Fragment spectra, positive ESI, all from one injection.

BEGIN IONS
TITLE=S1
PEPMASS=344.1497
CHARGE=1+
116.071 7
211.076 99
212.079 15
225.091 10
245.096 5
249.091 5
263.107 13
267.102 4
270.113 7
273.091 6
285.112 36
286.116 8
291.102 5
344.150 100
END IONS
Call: Ion formula probably C19H22NO5+. RT = 2.1 min.
Assigned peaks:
- 344.150 C19H22NO5+ precursor
- 291.102 C19H15O3+
- 285.112 C17H17O4+
- 273.091 C19H13O2+
- 270.113 C16H16NO3+
- 267.102 C17H15O3+
- 263.107 C18H15O2+
- 249.091 C17H13O2+
- 245.096 C18H13O+
- 225.091 C15H13O2+
- 211.076 C14H11O2+
- 116.071 C5H10NO2+

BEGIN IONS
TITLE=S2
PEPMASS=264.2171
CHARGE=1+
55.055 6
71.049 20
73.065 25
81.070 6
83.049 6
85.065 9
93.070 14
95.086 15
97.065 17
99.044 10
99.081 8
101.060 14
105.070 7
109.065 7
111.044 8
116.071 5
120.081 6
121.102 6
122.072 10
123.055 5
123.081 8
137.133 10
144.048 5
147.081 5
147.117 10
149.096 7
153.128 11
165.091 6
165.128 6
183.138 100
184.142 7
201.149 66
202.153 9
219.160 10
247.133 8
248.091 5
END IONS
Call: Likely formula C13H26O4 ([M+NH4]+, ion C13H30NO4+). RT = 2.3 min.
Assigned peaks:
- 219.160 C11H23O4+
- 201.149 C11H21O3+
- 183.138 C11H19O2+
- 165.128 C11H17O+
- 153.128 C10H17O+
- 147.117 C11H15+
- 137.133 C10H17+
- 123.081 C8H11O+
- 121.102 C9H13+
- 111.044 C6H7O2+
- 109.065 C7H9O+
- 105.070 C8H9+
- 101.060 C5H9O2+
- 99.081 C6H11O+
- 99.044 C5H7O2+
- 97.065 C6H9O+
- 95.086 C7H11+
- 93.070 C7H9+
- 85.065 C5H9O+
- 83.049 C5H7O+
- 81.070 C6H9+
- 73.065 C4H9O+
- 71.049 C4H7O+
- 55.055 C4H7+

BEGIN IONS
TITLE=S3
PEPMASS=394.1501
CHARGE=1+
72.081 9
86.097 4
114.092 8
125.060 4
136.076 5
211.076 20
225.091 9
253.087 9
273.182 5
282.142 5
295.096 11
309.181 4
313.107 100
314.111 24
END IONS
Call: Likely formula C19H20O8 ([M+NH4]+, ion C19H24NO8+). RT = 2.6 min.
Assigned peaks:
- 313.107 C18H17O5+
- 295.096 C18H15O4+
- 253.087 C16H13O3+
- 225.091 C15H13O2+
- 211.076 C14H11O2+
- 125.060 C7H9O2+

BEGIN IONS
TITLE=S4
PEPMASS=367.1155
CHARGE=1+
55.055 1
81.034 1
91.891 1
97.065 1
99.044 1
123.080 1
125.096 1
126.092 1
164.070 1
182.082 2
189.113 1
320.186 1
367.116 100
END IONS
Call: Composition C19H20NaO6+; not identified further. Another ion of the same compound would help confirm this. RT = 2.7 min

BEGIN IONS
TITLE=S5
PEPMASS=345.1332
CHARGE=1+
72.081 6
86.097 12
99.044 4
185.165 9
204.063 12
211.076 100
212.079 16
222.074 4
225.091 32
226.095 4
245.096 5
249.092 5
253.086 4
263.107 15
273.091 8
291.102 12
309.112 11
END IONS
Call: Neutral losses: 2 H2O to 309.112, 3 H2O to 291.102. Fragments with one fitting formula: 86.097 C5H12N+, 72.081 C4H10N+. No confident formula. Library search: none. RT = 2.7 min

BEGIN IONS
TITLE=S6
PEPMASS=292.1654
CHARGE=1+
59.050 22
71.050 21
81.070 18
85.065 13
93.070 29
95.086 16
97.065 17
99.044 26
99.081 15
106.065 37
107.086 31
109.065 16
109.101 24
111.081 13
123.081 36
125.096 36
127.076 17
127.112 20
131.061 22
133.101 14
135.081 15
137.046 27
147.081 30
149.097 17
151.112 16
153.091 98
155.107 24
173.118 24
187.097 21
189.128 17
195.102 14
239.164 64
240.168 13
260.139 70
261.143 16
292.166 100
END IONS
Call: Neutral losses: CH4O to 260.139. Tentative formulas, best first: C15H22N3O3+ 0.57. Assuming C15H22N3O3+: fragment formulas: 260.139 C14H18N3O2+, 195.102 C11H15O3+, 189.128 C13H17O+, 173.118 C9H17O3+, 155.107 C9H15O2+, 153.091 C9H13O2+, 151.112 C10H15O+, 149.097 C10H13O+, 147.081 C10H11O+, 135.081 C9H11O+, 133.101 C10H13+, 131.061 C8H7N2+, 127.112 C8H15O+, 127.076 C7H11O2+, 125.096 C8H13O+, 123.081 C8H11O+, 111.081 C7H11O+, 109.101 C8H13+, 109.065 C7H9O+, 107.086 C8H11+, 106.065 C7H8N+, 99.081 C6H11O+, 99.044 C5H7O2+, 97.065 C6H9O+, 95.086 C7H11+, 93.070 C7H9+, 85.065 C5H9O+, 81.070 C6H9+, 71.050 C4H7O+, 59.050 C3H7O+. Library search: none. RT = 2.8 min

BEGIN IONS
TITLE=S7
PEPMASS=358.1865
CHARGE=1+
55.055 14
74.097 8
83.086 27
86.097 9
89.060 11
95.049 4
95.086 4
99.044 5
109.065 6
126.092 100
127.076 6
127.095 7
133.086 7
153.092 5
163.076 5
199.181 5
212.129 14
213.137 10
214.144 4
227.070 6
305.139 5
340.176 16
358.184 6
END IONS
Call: Ion formula probably C17H28NO7+. A better scan would help confirm this. RT = 3.0 min.
Assigned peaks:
- 358.184 C17H28NO7+ precursor
- 340.176 C17H26NO6+
- 305.139 C17H21O5+
- 227.070 C14H11O3+
- 214.144 C11H20NO3+
- 212.129 C11H18NO3+
- 163.076 C10H11O2+
- 153.092 C9H13O2+
- 133.086 C6H13O3+
- 127.076 C7H11O2+
- 126.092 C7H12NO+
- 109.065 C7H9O+
- 99.044 C5H7O2+
- 95.086 C7H11+
- 95.049 C6H7O+
- 89.060 C4H9O2+
- 86.097 C5H12N+
- 83.086 C6H11+
- 74.097 C4H12N+
- 55.055 C4H7+

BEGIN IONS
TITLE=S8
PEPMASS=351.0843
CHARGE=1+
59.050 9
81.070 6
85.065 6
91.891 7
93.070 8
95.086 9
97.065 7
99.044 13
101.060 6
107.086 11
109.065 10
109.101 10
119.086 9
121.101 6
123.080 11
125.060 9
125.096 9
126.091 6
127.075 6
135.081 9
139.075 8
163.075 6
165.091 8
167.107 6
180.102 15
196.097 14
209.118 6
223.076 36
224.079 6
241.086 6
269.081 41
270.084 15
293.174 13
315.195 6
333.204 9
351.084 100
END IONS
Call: Ion formula probably C18H16NaO6+. RT = 3.0 min.
Assigned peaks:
- 351.084 C18H16NaO6+ precursor
- 269.081 C16H13O4+
- 241.086 C15H13O3+
- 223.076 C15H11O2+
- 165.091 C10H13O2+
- 163.075 C10H11O2+
- 139.075 C8H11O2+
- 135.081 C9H11O+
- 127.075 C7H11O2+
- 125.060 C7H9O2+
- 123.080 C8H11O+
- 119.086 C9H11+
- 109.065 C7H9O+
- 107.086 C8H11+
- 101.060 C5H9O2+
- 99.044 C5H7O2+
- 97.065 C6H9O+
- 95.086 C7H11+
- 93.070 C7H9+
- 85.065 C5H9O+
- 81.070 C6H9+
- 59.050 C3H7O+

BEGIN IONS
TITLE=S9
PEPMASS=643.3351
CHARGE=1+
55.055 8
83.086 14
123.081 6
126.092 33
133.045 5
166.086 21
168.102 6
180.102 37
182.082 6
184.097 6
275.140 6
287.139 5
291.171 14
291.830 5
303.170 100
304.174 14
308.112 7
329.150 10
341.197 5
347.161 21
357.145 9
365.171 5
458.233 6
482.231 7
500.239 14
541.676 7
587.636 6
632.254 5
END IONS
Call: Likely formula C33H46N4O9 ([M+H]+, ion C33H47N4O9+). RT = 3.6 min.
Assigned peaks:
- 500.239 C26H34N3O7+
- 365.171 C18H25N2O6+
- 357.145 C19H21N2O5+
- 347.161 C18H23N2O5+
- 329.150 C18H21N2O4+
- 308.112 C15H18NO6+
- 303.170 C17H23N2O3+
- 291.171 C16H23N2O3+
- 287.139 C16H19N2O3+
- 275.140 C15H19N2O3+
- 184.097 C9H14NO3+
- 182.082 C9H12NO3+
- 180.102 C10H14NO2+
- 168.102 C9H14NO2+
- 166.086 C9H12NO2+
- 126.092 C7H12NO+
- 123.081 C8H11O+
- 83.086 C6H11+
- 55.055 C4H7+

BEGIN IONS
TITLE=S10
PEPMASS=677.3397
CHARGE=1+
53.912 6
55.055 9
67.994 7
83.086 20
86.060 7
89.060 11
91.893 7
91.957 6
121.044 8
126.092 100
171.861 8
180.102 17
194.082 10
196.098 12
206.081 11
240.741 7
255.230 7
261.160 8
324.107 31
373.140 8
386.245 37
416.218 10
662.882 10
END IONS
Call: Fragments with one fitting formula: 126.092 C7H12NO+, 89.060 C4H9O2+, 86.060 C4H8NO+, 83.086 C6H11+, 55.055 C4H7+. No confident formula. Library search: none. RT = 3.6 min

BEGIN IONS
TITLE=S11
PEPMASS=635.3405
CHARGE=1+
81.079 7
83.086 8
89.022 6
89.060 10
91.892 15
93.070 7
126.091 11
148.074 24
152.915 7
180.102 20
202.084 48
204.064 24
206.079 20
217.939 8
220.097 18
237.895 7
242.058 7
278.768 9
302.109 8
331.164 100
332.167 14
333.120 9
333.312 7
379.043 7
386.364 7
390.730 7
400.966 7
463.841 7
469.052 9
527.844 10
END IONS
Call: Fragments with one fitting formula: 93.070 C7H9+, 89.060 C4H9O2+, 83.086 C6H11+. No confident formula. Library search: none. RT = 3.8 min

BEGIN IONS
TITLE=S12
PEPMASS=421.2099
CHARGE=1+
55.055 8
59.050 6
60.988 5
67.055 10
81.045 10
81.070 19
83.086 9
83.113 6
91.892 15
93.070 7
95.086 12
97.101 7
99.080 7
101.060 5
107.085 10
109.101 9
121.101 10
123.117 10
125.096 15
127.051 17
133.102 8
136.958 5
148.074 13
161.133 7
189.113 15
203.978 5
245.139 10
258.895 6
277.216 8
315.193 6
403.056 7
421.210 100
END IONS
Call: Likely formula C23H30N2O4 ([M+Na]+, ion C23H30N2NaO4+). Another ion of the same compound would help confirm this. RT = 3.8 min.
Assigned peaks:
- 421.210 C23H30N2NaO4+ precursor
- 245.139 C13H20NNaO2+•
- 189.113 C9H17O4+
- 161.133 C12H17+
- 148.074 C7H11NNaO+
- 133.102 C10H13+
- 127.051 C5H7N2O2+
- 125.096 C8H13O+
- 123.117 C9H15+
- 121.101 C9H13+
- 109.101 C8H13+
- 107.085 C8H11+
- 101.060 C5H9O2+
- 99.080 C6H11O+
- 97.101 C7H13+
- 95.086 C7H11+
- 93.070 C7H9+
- 83.086 C6H11+
- 81.070 C6H9+
- 81.045 C4H5N2+
- 67.055 C5H7+
- 59.050 C3H7O+
- 55.055 C4H7+

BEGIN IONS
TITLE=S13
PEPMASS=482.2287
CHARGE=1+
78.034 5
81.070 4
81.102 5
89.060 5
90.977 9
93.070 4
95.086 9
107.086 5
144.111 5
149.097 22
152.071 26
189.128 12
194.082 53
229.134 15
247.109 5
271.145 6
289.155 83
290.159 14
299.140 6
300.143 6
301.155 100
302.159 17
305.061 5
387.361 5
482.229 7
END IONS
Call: Likely formula C26H31N3O6 ([M+H]+, ion C26H32N3O6+). RT = 4.8 min.
Assigned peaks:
- 482.229 C26H32N3O6+ precursor
- 301.155 C17H21N2O3+
- 300.143 C14H22NO6+
- 299.140 C17H19N2O3+
- 289.155 C16H21N2O3+
- 271.145 C16H19N2O2+
- 247.109 C13H15N2O3+
- 229.134 C14H17N2O+
- 194.082 C10H12NO3+
- 189.128 C13H17O+
- 152.071 C8H10NO2+
- 149.097 C10H13O+
- 107.086 C8H11+
- 95.086 C7H11+
- 93.070 C7H9+
- 81.070 C6H9+
- 78.034 C5H4N+

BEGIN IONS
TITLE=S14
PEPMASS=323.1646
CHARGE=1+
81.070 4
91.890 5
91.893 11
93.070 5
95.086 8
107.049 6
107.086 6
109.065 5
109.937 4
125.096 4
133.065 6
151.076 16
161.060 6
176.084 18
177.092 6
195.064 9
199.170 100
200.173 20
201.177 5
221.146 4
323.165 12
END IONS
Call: Fragments with one fitting formula: 109.065 C7H9O+, 107.086 C8H11+, 107.049 C7H7O+, 95.086 C7H11+. No confident formula. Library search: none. RT = 4.9 min

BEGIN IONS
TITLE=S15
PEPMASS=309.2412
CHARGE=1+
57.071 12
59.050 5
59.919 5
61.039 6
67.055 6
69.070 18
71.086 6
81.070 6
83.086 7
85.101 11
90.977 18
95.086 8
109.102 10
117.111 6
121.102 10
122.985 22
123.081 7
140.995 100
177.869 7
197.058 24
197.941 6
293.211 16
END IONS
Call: Ion formula probably C19H33O3+. A better scan would help confirm this. Some main peaks are unassigned, so the spectrum may be mixed. RT = 5.2 min

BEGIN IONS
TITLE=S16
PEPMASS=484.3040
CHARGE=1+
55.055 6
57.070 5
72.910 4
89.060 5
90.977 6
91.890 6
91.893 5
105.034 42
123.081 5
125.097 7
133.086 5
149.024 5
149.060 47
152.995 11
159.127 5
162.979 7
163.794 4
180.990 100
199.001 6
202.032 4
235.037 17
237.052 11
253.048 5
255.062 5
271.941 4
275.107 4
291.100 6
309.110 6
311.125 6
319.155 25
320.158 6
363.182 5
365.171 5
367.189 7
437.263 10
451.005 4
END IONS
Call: Ion formula probably C27H43NNaO5+. RT = 5.2 min.
Assigned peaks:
- 367.189 C21H28NaO4+
- 319.155 C18H23O5+
- 311.125 C17H20NaO4+
- 255.062 C13H12NaO4+
- 149.060 C9H9O2+
- 149.024 C8H5O3+
- 125.097 C8H13O+
- 123.081 C8H11O+
- 105.034 C7H5O+
- 57.070 C4H9+
- 55.055 C4H7+
Possible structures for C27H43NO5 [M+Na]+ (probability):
- CCCCCC1CCC(C)CCCCC(=O)N(C)C(Cc2ccc(OCCO)cc2)C(=O)O1, p=0.38
- other, p=0.62

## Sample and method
Source: Homo sapiens
Instrument: Q Exactive
Study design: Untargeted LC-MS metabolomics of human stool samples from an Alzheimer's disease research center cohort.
Material: stool
Study: U19 Stanford ADRC Samples
